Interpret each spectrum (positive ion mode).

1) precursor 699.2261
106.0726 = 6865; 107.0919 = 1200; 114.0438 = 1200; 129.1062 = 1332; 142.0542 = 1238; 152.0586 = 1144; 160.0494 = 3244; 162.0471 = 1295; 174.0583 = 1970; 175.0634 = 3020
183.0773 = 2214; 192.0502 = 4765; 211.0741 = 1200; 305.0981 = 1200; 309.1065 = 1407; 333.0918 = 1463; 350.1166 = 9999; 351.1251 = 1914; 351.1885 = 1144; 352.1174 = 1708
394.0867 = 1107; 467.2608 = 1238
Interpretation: Tentative composition C32H39N6O8S2+. It comes off at 3.3 min.
Peaks:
- 152.0586 C7H8N2O2+•
- 160.0494 C6H4N6+•
- 174.0583 C7H12NO2S+
- 175.0634 C10H9NO2+•
- 183.0773 C8H11N2O3+

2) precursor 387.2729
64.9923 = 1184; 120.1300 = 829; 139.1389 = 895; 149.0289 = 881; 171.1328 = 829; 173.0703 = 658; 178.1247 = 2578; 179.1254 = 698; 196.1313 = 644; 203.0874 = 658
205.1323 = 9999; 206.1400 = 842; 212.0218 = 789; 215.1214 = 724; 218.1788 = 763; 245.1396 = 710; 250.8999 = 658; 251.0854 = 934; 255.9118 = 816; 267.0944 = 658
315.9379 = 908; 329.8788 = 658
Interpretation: Composition C20H36N4NaO2+; not identified further. A better scan would help confirm this. It comes off at 4.1 min.
Peaks:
- 173.0703 C10H9N2O+
- 196.1313 C9H19NNaO2+

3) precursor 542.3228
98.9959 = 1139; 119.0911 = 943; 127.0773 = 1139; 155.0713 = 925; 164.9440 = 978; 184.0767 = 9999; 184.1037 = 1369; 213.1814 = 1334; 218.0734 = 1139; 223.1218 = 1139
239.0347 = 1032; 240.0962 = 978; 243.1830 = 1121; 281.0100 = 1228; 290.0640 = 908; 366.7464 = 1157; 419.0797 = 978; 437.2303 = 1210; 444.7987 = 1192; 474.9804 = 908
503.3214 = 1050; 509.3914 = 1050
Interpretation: A weak lead: LPC 20:5, C28H48NO7P, [M+H]+. A better scan would help confirm this. It comes off at 6.3 min.
Peaks:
- 98.9959 C3HNO3+•
- 184.0767 C12H10NO+
- 437.2303 C23H36NO5P+•

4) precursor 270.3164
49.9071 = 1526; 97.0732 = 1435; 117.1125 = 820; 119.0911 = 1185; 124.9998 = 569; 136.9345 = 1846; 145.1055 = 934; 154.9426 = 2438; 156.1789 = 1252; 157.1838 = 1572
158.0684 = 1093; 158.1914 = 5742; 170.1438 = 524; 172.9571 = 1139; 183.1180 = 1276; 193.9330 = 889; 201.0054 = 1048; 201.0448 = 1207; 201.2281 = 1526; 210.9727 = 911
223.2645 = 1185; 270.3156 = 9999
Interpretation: Tentative composition C18H40N+. A better scan would help confirm this. Some main peaks are unassigned, so the spectrum may be mixed. It comes off at 6.6 min.

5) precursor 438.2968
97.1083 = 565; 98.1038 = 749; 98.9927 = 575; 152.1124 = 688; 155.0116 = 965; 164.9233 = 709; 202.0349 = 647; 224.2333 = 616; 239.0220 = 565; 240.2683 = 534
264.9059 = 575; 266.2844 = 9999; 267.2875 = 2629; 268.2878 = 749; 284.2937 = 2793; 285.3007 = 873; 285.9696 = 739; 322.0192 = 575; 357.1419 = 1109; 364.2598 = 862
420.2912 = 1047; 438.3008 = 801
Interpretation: A weak lead: LPE O-16:1, C21H44NO6P, [M+H]+. It comes off at 7.0 min.
Peaks:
- 240.2683 C16H34N+
- 266.2844 C18H36N+
- 284.2937 C18H38NO+
- 364.2598 C18H39NO4P+ (C3H6O2 lost)
- 438.3008 C21H45NO6P+ precursor

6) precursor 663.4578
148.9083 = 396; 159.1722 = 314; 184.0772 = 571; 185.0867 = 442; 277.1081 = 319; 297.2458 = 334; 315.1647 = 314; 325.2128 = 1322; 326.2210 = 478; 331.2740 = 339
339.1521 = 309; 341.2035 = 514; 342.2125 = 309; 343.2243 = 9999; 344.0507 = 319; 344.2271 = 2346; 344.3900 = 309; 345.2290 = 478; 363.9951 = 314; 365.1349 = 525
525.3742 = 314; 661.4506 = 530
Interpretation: Composition C40H64NaO6+; not identified further. A better scan would help confirm this. It comes off at 7.3 min.
Peaks:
- 325.2128 C20H30NaO2+
- 343.2243 C20H32NaO3+
- 365.1349 C20H22NaO5+

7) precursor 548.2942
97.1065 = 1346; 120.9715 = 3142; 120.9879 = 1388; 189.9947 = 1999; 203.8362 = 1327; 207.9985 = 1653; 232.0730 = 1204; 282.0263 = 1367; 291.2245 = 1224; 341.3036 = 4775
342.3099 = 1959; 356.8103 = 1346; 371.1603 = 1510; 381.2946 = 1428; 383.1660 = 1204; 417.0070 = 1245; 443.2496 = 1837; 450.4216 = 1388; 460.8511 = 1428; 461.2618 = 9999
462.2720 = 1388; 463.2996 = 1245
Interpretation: Composition C24H48NNaO9P+; not identified further. It comes off at 7.4 min.

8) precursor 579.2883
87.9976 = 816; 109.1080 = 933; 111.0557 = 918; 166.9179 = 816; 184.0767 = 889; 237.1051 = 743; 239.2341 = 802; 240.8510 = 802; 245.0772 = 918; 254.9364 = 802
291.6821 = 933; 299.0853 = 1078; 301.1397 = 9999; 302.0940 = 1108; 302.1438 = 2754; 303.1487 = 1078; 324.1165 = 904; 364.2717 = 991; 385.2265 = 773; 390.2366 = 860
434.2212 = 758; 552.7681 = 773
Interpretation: Tentative composition C32H44NaO8+. A better scan would help confirm this. It comes off at 7.5 min.
Peaks:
- 245.0772 C12H14NaO4+
- 301.1397 C16H22NaO4+
- 302.0940 C20H14O3+•

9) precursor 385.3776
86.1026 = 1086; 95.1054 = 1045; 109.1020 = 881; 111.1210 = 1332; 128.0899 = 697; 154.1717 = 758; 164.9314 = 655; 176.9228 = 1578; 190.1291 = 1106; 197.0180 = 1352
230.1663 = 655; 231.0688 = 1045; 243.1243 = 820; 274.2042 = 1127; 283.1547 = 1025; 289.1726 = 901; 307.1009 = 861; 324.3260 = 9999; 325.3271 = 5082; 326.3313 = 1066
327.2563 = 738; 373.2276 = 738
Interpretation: Tentative composition C23H49N2O2+. A better scan would help confirm this. Some main peaks are unassigned, so the spectrum may be mixed. It comes off at 7.8 min.

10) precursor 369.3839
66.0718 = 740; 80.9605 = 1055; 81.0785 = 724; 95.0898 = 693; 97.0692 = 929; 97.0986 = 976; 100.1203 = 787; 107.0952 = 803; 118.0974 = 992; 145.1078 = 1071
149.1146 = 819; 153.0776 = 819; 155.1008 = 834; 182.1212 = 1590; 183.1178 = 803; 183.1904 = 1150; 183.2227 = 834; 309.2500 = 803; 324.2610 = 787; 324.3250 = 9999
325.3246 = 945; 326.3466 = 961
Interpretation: Tentative composition C23H49N2O+. It comes off at 7.9 min.
Chance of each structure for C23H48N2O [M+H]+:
- Stearamidopropyl dimethylamine, CCCCCCCCCCCCCCCCCC(=O)NCCCN(C)C 0.32
- N-[3-(dimethylamino)propyl]-16-methylheptadecanamide, CC(C)CCCCCCCCCCCCCCC(=O)NCCCN(C)C 0.20
- N-[1-(dimethylamino)propan-2-yl]octadecanamide, CCCCCCCCCCCCCCCCCC(=O)NC(C)CN(C)C 0.07
- none of these 0.41
Peaks:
- 324.3250 C21H42NO+ (C2H7N lost)

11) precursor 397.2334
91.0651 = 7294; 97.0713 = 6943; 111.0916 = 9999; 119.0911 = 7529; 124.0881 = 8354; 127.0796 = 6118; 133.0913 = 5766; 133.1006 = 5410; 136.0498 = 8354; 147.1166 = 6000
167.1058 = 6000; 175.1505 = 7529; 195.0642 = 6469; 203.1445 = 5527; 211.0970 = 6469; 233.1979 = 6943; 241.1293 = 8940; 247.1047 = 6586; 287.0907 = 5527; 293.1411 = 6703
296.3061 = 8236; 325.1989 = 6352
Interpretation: Small ions: 147.1166 C11H15+, 133.1006 C10H13+, 111.0916 C6H11N2+. It comes off at 8.1 min.

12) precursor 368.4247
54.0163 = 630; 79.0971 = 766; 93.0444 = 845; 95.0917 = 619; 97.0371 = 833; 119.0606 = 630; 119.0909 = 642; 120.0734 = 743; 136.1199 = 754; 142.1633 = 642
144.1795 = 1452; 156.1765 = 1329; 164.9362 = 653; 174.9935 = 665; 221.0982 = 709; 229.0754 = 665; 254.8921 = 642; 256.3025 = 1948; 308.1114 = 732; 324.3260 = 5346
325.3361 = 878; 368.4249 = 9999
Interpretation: Tentative composition C25H54N+. Some main peaks are unassigned, so the spectrum may be mixed. It comes off at 8.3 min.

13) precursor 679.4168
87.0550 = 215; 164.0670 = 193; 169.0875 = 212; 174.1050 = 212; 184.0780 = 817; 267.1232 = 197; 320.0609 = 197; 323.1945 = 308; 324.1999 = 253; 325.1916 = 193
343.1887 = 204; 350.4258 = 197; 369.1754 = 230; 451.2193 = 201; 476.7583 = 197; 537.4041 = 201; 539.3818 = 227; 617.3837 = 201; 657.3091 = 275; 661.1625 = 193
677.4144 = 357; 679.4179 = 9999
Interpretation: Tentative composition C39H60NaO8+. This ion alone may not settle the call. It comes off at 8.6 min.

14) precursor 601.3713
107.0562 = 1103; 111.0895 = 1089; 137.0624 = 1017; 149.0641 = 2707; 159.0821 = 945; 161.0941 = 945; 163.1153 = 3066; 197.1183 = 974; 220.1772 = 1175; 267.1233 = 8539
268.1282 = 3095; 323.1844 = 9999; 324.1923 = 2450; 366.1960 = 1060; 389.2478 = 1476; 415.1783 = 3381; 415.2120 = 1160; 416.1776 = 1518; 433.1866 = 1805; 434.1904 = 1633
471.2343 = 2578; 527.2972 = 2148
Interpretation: C35H53O8+; most likely C35H52O8 as [M+H]+. No structure assigned. Likely class: Benzene and substituted derivatives. A better scan would help confirm this. It comes off at 8.6 min.
Peaks:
- 197.1183 C11H17O3+
- 267.1233 C14H19O5+
- 323.1844 C18H27O5+
- 324.1923 C18H28O5+•
- 415.2120 C24H31O6+
- 433.1866 C23H29O8+
- 527.2972 C31H43O7+ (C4H10O lost)

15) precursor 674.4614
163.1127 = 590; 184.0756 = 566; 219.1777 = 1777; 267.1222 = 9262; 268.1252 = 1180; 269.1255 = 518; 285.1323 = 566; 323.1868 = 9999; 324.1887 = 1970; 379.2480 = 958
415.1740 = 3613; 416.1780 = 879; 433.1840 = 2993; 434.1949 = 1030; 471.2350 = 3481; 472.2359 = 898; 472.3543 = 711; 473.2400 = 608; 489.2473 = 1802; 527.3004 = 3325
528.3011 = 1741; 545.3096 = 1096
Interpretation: Likely CC(C)(C)c1cc(CCC(=O)OCC(CO)(CO)COC(=O)CCc2cc(C(C)(C)C)c(O)c(C(C)(C)C)c2)cc(C(C)(C)C)c1O (C39H60O8, [M+NH4]+). It comes off at 8.6 min.
Chance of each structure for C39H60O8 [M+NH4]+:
- CC(C)(C)c1cc(CCC(=O)OCC(CO)(CO)COC(=O)CCc2cc(C(C)(C)C)c(O)c(C(C)(C)C)c2)cc(C(C)(C)C)c1O 0.77
- none of these 0.23
Peaks:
- 163.1127 C11H15O+
- 184.0756 C12H10NO+
- 267.1222 C14H19O5+
- 285.1323 C14H21O6+
- 323.1868 C18H27O5+
- 379.2480 C22H35O5+
- 433.1840 C23H29O8+
- 434.1949 C23H30O8+•
- 489.2473 C27H37O8+
- 545.3096 C31H45O8+

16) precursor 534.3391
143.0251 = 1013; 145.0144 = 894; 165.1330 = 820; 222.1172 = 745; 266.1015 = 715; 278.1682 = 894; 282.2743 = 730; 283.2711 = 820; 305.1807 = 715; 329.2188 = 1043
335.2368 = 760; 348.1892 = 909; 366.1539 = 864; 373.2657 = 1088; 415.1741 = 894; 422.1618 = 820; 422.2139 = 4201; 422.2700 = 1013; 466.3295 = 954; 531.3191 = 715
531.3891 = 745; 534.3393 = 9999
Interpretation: Unassigned. It comes off at 8.6 min.

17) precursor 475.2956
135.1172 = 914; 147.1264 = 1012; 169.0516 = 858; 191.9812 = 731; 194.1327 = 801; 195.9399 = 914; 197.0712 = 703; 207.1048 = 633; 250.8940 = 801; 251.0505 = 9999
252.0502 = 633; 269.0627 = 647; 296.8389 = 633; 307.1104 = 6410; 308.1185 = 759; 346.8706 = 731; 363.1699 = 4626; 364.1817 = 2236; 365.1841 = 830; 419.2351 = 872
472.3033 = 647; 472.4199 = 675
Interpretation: Tentative composition C28H44O4P+. Likely class: Organic phosphoric acids and derivatives. It comes off at 8.7 min.
Chance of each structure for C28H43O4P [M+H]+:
- CC(C)(C)CC(C)(C)c1ccc(OP(=O)(O)Oc2ccc(C(C)(C)CC(C)(C)C)cc2)cc1 0.19
- bis(4-tert-butylphenyl) 2-ethylhexyl phosphate, CCCCC(CC)COP(=O)(Oc1ccc(C(C)(C)C)cc1)Oc1ccc(C(C)(C)C)cc1 0.15
- bis(2,4-ditert-butylphenyl) hydrogen phosphate, CC(C)(C)c1ccc(OP(=O)(O)Oc2ccc(C(C)(C)C)cc2C(C)(C)C)c(C(C)(C)C)c1 0.05
- bis(4-octylphenyl) hydrogen phosphate, CCCCCCCCc1ccc(OP(=O)(O)Oc2ccc(CCCCCCCC)cc2)cc1 0.03
- none of these 0.58
Peaks:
- 135.1172 C10H15+
- 307.1104 C16H20O4P+
- 363.1699 C20H28O4P+
- 364.1817 C20H29O4P+•
- 419.2351 C24H36O4P+ (C4H8 lost)

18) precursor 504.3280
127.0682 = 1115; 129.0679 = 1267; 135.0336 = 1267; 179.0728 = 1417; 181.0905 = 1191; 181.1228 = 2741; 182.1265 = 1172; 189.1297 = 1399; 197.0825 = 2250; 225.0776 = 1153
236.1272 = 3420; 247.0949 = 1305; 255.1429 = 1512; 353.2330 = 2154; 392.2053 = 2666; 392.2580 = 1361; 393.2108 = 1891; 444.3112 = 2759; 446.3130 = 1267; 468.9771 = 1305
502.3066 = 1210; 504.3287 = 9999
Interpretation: Tentative composition C27H47NNaO6+. A better scan would help confirm this. It comes off at 8.8 min.
Peaks:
- 179.0728 C13H9N+•
- 181.1228 C11H17O2+
- 197.0825 C13H11NO+•
- 247.0949 C12H16NaO4+
- 353.2330 C20H33O5+
- 392.2053 C19H31NNaO6+
- 393.2108 C19H32NNaO6+•
- 444.3112 C27H42NO4+ (H5NaO2 lost)
- 504.3287 C27H47NNaO6+ precursor

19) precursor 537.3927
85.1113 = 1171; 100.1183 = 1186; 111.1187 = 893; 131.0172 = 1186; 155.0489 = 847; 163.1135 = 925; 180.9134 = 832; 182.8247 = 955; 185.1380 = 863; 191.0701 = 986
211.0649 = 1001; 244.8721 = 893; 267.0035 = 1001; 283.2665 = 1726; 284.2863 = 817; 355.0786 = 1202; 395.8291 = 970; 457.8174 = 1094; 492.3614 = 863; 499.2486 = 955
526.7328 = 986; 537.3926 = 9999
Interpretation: Tentative composition C35H53O4+. It comes off at 9.0 min.

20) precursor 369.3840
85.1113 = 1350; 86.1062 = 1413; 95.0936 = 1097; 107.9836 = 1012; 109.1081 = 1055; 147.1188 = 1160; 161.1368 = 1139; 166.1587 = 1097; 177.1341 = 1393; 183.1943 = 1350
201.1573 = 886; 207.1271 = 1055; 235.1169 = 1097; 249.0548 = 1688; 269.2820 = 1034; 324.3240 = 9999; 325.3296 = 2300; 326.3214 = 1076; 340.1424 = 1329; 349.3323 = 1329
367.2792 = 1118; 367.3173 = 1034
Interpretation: Composition C23H49N2O+; not identified further. A better scan would help confirm this. It comes off at 9.0 min.

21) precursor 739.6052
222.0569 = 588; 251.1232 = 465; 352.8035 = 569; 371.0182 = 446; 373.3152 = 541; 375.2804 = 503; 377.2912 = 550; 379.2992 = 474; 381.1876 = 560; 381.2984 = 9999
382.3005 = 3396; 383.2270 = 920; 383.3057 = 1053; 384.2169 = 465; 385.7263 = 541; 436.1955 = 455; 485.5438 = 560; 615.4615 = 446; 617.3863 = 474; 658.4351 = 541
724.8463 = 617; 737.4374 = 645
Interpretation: Composition C42H84NaO8+; not identified further. A better scan would help confirm this. It comes off at 9.3 min.
Peaks:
- 377.2912 C20H41O6+

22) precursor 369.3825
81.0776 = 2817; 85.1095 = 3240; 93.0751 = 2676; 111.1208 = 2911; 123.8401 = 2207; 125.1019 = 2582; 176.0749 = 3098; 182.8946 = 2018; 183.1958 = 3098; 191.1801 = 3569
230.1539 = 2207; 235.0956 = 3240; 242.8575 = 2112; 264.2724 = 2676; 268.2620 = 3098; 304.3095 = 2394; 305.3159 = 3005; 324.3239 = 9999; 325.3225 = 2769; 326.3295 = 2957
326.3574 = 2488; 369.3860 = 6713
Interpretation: Tentative composition C23H49N2O+. A better scan would help confirm this. It comes off at 9.3 min.

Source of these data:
Sample origin: Mus musculus
Instrument: maXis
Study design: Metabolomes of organs from germ-free and specific pathogen free female mice were profiled to see how the microbiota shapes the chemistry of many body sites. Tissues were extracted with ethanol-water or methanol-water, with blanks and pooled mixes included.
Health: healthy
Genotype: germ free
Method: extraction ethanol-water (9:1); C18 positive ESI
Sex: female
Extract: ethanol-water (9:1)
Title: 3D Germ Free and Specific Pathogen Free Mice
